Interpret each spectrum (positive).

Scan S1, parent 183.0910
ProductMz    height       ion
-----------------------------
   54.033         7  C3H4N+
   62.014        14
   63.022        75   C5H3+
   65.038        34   C5H5+
   77.040        16   C6H5+
   88.027        13
   89.037       100   C7H5+
   90.041         7
   99.011        15
  113.037        47   C9H5+
  114.044        21
  115.053        17   C9H7+
  127.055        18  C10H7+
  140.049        12 C10H6N+
Annotation: Tentatively Harman, Cc1nccc2c1[nH]c1ccccc12 (C12H10N2, [M+H]+). Observed at 1.1 min.
Chance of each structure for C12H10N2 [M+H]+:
- Harman, Cc1nccc2c1[nH]c1ccccc12: 0.52
- Marinoquinoline A, Cc1nc2ccccc2c2cc[nH]c12: 0.03
- something else: 0.45

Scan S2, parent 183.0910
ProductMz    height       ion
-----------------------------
   51.023        27   C4H3+
   63.023        74   C5H3+
   64.028        16
   65.039        48   C5H5+
   70.066        18
   75.022        30
   77.038        23   C6H5+
   88.031        13
   89.039       100   C7H5+
  113.037        74   C9H5+
  114.041        16
  115.052        40   C9H7+
  116.047        15
  128.059        23
Annotation: Tentatively Harman, Cc1nccc2c1[nH]c1ccccc12 (C12H10N2, [M+H]+). Observed at 1.1 min.
Chance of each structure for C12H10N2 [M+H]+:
- Harman, Cc1nccc2c1[nH]c1ccccc12: 0.51
- Marinoquinoline A, Cc1nc2ccccc2c2cc[nH]c12: 0.03
- something else: 0.46

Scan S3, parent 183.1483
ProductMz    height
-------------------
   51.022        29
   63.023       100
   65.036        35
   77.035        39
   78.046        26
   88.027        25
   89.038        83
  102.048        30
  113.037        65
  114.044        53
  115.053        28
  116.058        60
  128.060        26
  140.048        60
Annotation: Best ion formula, uncertain: C10H19N2O+. A better scan would help confirm this. Much of the strong signal is not assigned to this ion. Observed at 1.2 min.

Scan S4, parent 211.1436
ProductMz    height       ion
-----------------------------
   53.038         4   C4H5+
   57.021         2
   68.050        13  C4H6N+
   69.059         3
   70.064       100  C4H8N+
   71.067        14
   72.042         2
   80.047         3
   81.050         2
Annotation: [M+H]+ of C11H18N2O2; a weak lead is Cyclo(proline-leucine), CC(C)CC1NC(=O)C2CCCN2C1=O or something close to it. Observed at 1.2 min.
Chance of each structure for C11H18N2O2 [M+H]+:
- Cyclo(proline-leucine), CC(C)CC1NC(=O)C2CCCN2C1=O: 0.50
- something else: 0.50

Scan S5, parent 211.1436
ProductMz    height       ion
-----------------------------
   51.025        13
   55.053        17   C4H7+
   56.046         9
   68.047        32
   68.978        10
   70.064       100  C4H8N+
   75.021         7
   78.031        10
   87.020         7
   91.053         8   C7H7+
   97.038        11 C4H5N2O+
   97.074         6 C5H9N2+
  119.059        11
  139.051         9 C6H7N2O2+
Annotation: C11H19N2O2+; most likely C11H18N2O2 as [M+H]+. No structure assigned. Observed at 1.2 min.

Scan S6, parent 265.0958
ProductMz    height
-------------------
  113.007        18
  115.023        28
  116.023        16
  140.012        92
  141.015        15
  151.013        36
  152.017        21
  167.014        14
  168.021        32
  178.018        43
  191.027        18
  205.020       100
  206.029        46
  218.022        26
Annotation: Best ion formula, uncertain: C16H13N2O2+. A better scan would help confirm this. Much of the strong signal is not assigned to this ion. Observed at 1.3 min.

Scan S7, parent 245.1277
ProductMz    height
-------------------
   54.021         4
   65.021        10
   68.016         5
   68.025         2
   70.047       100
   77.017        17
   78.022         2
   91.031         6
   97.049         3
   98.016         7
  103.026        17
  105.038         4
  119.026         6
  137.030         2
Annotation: Best ion formula, uncertain: C14H17N2O2+. A better scan would help confirm this. Much of the strong signal is not assigned to this ion. Observed at 1.3 min.

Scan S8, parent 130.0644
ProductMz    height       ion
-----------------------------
   50.001        13    C3N+
   51.009       100
   52.013         5
   61.998         2
   63.003         4
   64.003         3
   72.985         2
   73.994        10
   75.001         3
   77.018         5
Annotation: Likely Quinoline, c1ccc2ncccc2c1 (C9H7N, [M+H]+). Observed at 1.3 min.
Chance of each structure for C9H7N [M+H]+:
- Quinoline, c1ccc2ncccc2c1: 0.74
- Isoquinoline, c1ccc2cnccc2c1: 0.06
- something else: 0.20

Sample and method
Organism: Antarctic bacteria
Acquired on: Agilent QTOF
Medium: M2
Title: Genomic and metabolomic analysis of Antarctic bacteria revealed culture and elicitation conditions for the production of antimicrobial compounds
Keywords: Metabolome, Antarctic, Bacteria
